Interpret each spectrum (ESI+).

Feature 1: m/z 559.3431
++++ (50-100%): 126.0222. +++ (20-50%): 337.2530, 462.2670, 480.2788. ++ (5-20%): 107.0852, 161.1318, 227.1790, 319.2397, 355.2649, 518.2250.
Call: By mass alone: 107.0852 C8H11+. Retention time: 3.8 min.

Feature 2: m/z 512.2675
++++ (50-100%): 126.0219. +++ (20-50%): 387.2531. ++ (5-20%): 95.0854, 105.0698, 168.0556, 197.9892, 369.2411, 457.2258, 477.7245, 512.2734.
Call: Ion formula probably C26H42NO7S+. Retention time: 4.0 min.
Assigned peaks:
95.0854 = C7H11+
105.0698 = C8H9+
126.0219 = C2H8NO3S+
369.2411 = C24H33O3+
387.2531 = C24H35O4+
457.2258 = C23H37O7S+ (C3H5N lost)
512.2734 = C26H42NO7S+ precursor

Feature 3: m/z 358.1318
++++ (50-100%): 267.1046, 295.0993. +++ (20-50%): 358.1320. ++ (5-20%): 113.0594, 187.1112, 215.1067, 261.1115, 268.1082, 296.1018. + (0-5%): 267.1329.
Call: By mass alone: 113.0594 C6H9O2+. Ranked ion formulas (unconfirmed): C16H24NO6S+ 0.43. Retention time: 3.7 min.

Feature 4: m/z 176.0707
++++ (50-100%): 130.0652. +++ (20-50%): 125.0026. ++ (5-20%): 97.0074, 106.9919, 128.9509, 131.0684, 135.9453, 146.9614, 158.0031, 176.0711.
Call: Likely Indole-3-acetic acid, O=C(O)Cc1c[nH]c2ccccc12 (C10H9NO2, [M+H]+). Class: Indoles and derivatives. Retention time: 3.2 min.
Chance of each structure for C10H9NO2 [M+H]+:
0.79 Indole-3-acetic acid, O=C(O)Cc1c[nH]c2ccccc12
0.21 something else
Assigned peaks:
130.0652 = C9H8N+ indolylmethyl (quinolinium)
176.0711 = C10H10NO2+ precursor

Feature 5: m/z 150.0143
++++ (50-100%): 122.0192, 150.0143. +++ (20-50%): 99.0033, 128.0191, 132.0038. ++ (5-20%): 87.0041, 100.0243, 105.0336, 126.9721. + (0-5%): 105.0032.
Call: Neutral losses: H2O to 132.0038, CO to 122.0192. Retention time: 3.3 min.

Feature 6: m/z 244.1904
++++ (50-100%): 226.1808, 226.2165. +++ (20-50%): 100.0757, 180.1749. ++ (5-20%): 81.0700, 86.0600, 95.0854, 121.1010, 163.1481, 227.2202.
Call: Ion C13H26NO3+, likely [M+H]+ of C13H25NO3; structure open. Retention time: 4.4 min.
Chance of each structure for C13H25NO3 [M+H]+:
0.09 13-amino-13-oxotridecanoic acid, NC(=O)CCCCCCCCCCCC(=O)O (in silico)
0.05 N-Undecanoylglycine, CCCCCCCCCCC(=O)NCC(=O)O
0.86 something else
Assigned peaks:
81.0700 = C6H9+
86.0600 = C4H8NO+
95.0854 = C7H11+
100.0757 = C5H10NO+
121.1010 = C9H13+
163.1481 = C12H19+ (CH7NO3 lost)
180.1749 = C12H22N+ (CH2O2 + H2O lost)
226.1808 = C13H24NO2+ (H2O lost)

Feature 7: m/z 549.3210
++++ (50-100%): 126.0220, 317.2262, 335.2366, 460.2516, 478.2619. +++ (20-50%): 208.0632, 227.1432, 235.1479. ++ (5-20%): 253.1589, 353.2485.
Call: Ion formula probably C26H49N2O8S+. Another ion of the same compound would help confirm this. Retention time: 3.4 min.
Assigned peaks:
126.0220 = C2H8NO3S+
227.1432 = C16H19O+
317.2262 = C16H33N2O2S+
353.2485 = C24H33O2+
460.2516 = C26H38NO4S+ (H11NO4 lost)
478.2619 = C26H40NO5S+ (H9NO3 lost)

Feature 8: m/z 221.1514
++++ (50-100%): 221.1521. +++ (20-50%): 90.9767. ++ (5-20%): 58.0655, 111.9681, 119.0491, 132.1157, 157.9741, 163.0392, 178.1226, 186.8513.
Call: Ion formula C12H22NaO2+; adduct and structure open. Another ion of the same compound would help confirm this. Retention time: 4.9 min.

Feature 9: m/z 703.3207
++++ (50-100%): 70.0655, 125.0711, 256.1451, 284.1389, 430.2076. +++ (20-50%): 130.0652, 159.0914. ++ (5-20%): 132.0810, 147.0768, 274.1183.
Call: Likely NC(=O)CCC(NC(=O)C(Cc1c[nH]c2ccccc12)NC(=O)C1CCCN1C(=O)C(Cc1c[nH]c2ccccc12)NC(=O)C(N)CO)C(=O)O or a close isomer (C35H42N8O8, [M+H]+). Class: Polypeptides. Retention time: 3.5 min.
Chance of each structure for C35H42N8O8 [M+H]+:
0.75 NC(=O)CCC(NC(=O)C(Cc1c[nH]c2ccccc12)NC(=O)C1CCCN1C(=O)C(Cc1c[nH]c2ccccc12)NC(=O)C(N)CO)C(=O)O
0.25 something else
Assigned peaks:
70.0655 = C4H8N+
125.0711 = C6H9N2O+
130.0652 = C9H8N+
132.0810 = C9H10N+
147.0768 = C5H11N2O3+
159.0914 = C10H11N2+
256.1451 = C15H18N3O+
274.1183 = C14H16N3O3+
284.1389 = C16H18N3O2+
430.2076 = C21H28N5O5+

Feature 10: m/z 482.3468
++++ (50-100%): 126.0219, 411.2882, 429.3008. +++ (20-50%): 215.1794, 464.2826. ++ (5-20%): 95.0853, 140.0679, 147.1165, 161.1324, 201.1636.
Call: Ion formula probably C27H48NO6+. Class: Steroids and steroid derivatives. Retention time: 5.3 min.
Assigned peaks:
95.0853 = C7H11+
147.1165 = C11H15+
161.1324 = C12H17+
201.1636 = C15H21+
215.1794 = C16H23+
411.2882 = C27H39O3+ (H9NO3 lost)
429.3008 = C27H41O4+ (2 H2O + NH3 lost)

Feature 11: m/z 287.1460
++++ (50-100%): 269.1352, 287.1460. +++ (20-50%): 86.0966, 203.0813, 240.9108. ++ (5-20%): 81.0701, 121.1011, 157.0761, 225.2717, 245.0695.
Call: Neutral losses: H2O to 269.1352. By mass alone: 121.1011 C9H13+, 86.0966 C5H12N+, 81.0701 C6H9+. Possible markers: 86.0966 (leucine or isoleucine immonium). Retention time: 3.3 min.

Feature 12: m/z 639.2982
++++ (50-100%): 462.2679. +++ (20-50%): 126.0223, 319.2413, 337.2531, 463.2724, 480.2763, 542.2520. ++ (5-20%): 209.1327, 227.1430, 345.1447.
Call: Ion formula probably C28H51N2O10S2+. Retention time: 3.8 min.
Chance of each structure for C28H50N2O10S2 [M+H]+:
0.10 CC(CCC(=O)NCCS(=O)(=O)O)C1CCC2C3C(O)CC4CC(OS(=O)(=O)OCCN)CCC4(C)C3CC(O)C12C (in silico)
0.90 something else
Assigned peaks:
126.0223 = C2H8NO3S+
227.1430 = C16H19O+
462.2679 = C26H40NO4S+
480.2763 = C26H42NO5S+

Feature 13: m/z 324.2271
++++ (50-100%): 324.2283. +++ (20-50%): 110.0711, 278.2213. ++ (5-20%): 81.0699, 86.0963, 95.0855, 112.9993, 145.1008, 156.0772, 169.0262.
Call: Neutral losses: CH2O2 to 278.2213. By mass alone: 145.1008 C11H13+, 110.0711 C5H8N3+, 95.0855 C7H11+, 86.0963 C5H12N+, 81.0699 C6H9+. Possible markers: 110.0711 (histidine immonium), 86.0963 (leucine or isoleucine immonium). Retention time: 3.3 min.

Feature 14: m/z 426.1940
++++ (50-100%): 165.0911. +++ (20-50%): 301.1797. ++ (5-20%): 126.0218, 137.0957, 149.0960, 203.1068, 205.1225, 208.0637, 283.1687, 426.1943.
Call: Ion C21H32NO6S+, likely [M+H]+ of C21H31NO6S; structure open. Retention time: 3.9 min.
Assigned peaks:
126.0218 = C2H8NO3S+
137.0957 = C9H13O+
149.0960 = C10H13O+
165.0911 = C10H13O2+
203.1068 = C13H15O2+
205.1225 = C13H17O2+
208.0637 = C7H14NO4S+
283.1687 = C19H23O2+
301.1797 = C19H25O3+
426.1943 = C21H32NO6S+ precursor

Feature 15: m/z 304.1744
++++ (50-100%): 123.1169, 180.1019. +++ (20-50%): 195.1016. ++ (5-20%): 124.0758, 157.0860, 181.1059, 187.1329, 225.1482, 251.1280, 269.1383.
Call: Ion C14H26NO6+, likely [M+NH4]+ of C14H22O6; structure open. Retention time: 3.7 min.
Assigned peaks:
123.1169 = C9H15+
157.0860 = C8H13O3+
187.1329 = C10H19O3+
195.1016 = C11H15O3+
225.1482 = C13H21O3+ (CH5NO3 lost)
251.1280 = C14H19O4+ (2 H2O + NH3 lost)
269.1383 = C14H21O5+ (H2O + NH3 lost)

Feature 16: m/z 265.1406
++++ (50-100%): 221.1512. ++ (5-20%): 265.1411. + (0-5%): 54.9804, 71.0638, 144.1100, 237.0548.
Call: Ion formula probably C13H22NaO4+. Retention time: 4.2 min.
Assigned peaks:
221.1512 = C12H22NaO2+ (CO2 lost)
265.1411 = C13H22NaO4+ precursor

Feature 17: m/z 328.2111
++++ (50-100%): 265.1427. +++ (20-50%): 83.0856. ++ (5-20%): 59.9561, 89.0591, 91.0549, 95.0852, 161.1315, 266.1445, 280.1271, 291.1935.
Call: Ranked ion formulas (unconfirmed): C17H30NO5+ 0.53. If right, neutral C17H29NO5, [M+H]+. If C17H30NO5+: peaks explained: 265.1427 C15H21O4+, 95.0852 C7H11+, 91.0549 C7H7+, 83.0856 C6H11+. Retention time: 3.9 min.

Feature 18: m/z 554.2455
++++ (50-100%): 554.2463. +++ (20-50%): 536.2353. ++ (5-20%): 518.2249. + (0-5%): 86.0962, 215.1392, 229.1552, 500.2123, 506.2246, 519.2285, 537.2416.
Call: Neutral losses: H2O to 536.2353, 2 H2O to 518.2249. Ranked ion formulas (unconfirmed): C30H34F2N3O5+ 0.09. Retention time: 3.7 min.

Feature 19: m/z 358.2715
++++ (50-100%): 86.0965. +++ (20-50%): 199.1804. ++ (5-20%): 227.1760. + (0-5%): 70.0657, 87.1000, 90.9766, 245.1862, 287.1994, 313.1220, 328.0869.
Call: Ion C18H36N3O4+, likely [M+H]+ of C18H35N3O4; structure open. Retention time: 3.3 min.
Chance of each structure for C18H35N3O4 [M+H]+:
0.15 Leu-leu-leu, CC(C)CC(N)C(=O)NC(CC(C)C)C(=O)NC(CC(C)C)C(=O)O
0.04 Ile-Ile-Ile, CCC(C)C(N)C(=O)NC(C(=O)NC(C(=O)O)C(C)CC)C(C)CC
0.81 something else
Assigned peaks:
70.0657 = C4H8N+
86.0965 = C5H12N+
199.1804 = C11H23N2O+
227.1760 = C12H23N2O2+
245.1862 = C12H25N2O3+

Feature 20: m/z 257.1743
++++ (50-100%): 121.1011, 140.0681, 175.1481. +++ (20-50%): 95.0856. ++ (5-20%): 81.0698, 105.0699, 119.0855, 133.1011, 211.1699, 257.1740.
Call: Ion C14H25O4+, likely [M+H]+ of C14H24O4; structure open. Retention time: 4.3 min.
Assigned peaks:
81.0698 = C6H9+
95.0856 = C7H11+
105.0699 = C8H9+
119.0855 = C9H11+
121.1011 = C9H13+
133.1011 = C10H13+
175.1481 = C13H19+ (CH6O4 lost)
211.1699 = C13H23O2+ (CH2O2 lost)
257.1740 = C14H25O4+ precursor

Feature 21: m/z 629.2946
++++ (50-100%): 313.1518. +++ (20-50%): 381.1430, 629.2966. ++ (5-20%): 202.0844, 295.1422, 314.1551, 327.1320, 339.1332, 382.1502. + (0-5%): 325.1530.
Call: Ion C33H42N4NaO7+, likely [M+Na]+ of C33H42N4O7; structure open. Class: Tetrapyrroles and derivatives. Retention time: 4.5 min.
Assigned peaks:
202.0844 = C10H13NNaO2+
295.1422 = C16H20N2NaO2+
327.1320 = C16H20N2NaO4+
339.1332 = C19H19N2O4+
381.1430 = C19H22N2NaO5+
629.2966 = C33H42N4NaO7+ precursor

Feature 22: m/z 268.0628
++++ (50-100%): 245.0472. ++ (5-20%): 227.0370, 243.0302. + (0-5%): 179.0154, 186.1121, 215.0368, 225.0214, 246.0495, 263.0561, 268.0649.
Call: Probably not a sample metabolite as such: iron adduct ion, FeC11H18NO3+. Retention time: 3.5 min.

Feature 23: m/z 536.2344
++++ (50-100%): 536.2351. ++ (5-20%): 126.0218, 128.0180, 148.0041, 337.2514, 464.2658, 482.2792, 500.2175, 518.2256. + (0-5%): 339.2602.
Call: Neutral losses: H2O to 518.2256. Retention time: 3.8 min.

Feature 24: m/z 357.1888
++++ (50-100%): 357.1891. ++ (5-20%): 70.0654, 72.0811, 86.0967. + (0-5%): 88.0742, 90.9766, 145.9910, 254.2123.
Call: By mass alone: 86.0967 C5H12N+, 72.0811 C4H10N+, 70.0654 C4H8N+. Possible markers: 86.0967 (leucine or isoleucine immonium), 70.0654 (proline immonium). Retention time: 3.5 min.

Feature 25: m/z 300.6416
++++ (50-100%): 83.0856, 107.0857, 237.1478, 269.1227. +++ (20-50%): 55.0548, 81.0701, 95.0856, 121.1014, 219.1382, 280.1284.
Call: By mass alone: 95.0856 C7H11+, 83.0856 C6H11+, 81.0701 C6H9+, 55.0548 C4H7+. Retention time: 3.8 min.

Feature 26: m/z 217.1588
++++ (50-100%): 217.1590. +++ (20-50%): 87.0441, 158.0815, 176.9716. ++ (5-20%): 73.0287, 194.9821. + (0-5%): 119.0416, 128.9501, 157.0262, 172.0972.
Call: Ion formula C15H21O+; adduct and structure open. Another ion of the same compound would help confirm this. Retention time: 4.7 min.

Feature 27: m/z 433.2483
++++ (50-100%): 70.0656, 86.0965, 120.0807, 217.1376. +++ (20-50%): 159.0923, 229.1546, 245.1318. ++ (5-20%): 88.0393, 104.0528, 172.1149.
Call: By mass alone: 159.0923 C10H11N2+, 120.0807 C8H10N+, 88.0393 C3H6NO2+, 86.0965 C5H12N+, 70.0656 C4H8N+. Possible markers: 159.0923 (tryptophan immonium), 120.0807 (phenylalanine immonium), 86.0965 (leucine or isoleucine immonium). Ranked ion formulas (unconfirmed): C19H37N4O5S+ 0.09. Retention time: 3.2 min.

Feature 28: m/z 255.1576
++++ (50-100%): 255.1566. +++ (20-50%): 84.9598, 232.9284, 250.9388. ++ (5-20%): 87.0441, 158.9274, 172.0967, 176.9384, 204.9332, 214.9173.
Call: By mass alone: 87.0441 C4H7O2+. Retention time: 3.6 min.

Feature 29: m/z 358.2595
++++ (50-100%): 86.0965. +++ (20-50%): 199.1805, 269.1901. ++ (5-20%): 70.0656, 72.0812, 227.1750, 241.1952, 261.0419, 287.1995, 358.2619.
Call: By mass alone: 86.0965 C5H12N+, 72.0812 C4H10N+, 70.0656 C4H8N+. Possible markers: 86.0965 (leucine or isoleucine immonium). Retention time: 3.2 min.

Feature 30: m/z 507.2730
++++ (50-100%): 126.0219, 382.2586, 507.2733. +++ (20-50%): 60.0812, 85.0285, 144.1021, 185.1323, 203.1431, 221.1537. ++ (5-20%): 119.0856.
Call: Ion C23H43N2O8S+, likely [M+H]+ of C23H42N2O8S; structure open. Retention time: 3.7 min.
Chance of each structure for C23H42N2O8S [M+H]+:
0.11 C[N+](C)(C)CC(CC(=O)[O-])OC(=O)CCCCCCCC=CCCCC(=O)NCCS(=O)(=O)O (in silico)
0.89 something else
Assigned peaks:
60.0812 = C3H10N+
85.0285 = C4H5O2+
119.0856 = C9H11+
126.0219 = C2H8NO3S+
144.1021 = C7H14NO2+
185.1323 = C14H17+
203.1431 = C14H19O+
221.1537 = C14H21O2+
382.2586 = C21H36NO5+
507.2733 = C23H43N2O8S+ precursor

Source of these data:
Organism: Mus musculus
Instrument: Q Exactive
Preparation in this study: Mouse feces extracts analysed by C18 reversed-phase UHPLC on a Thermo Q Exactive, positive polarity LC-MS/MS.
Medium: high-fat diet
Material: feces
Title: SEED - Fpr1
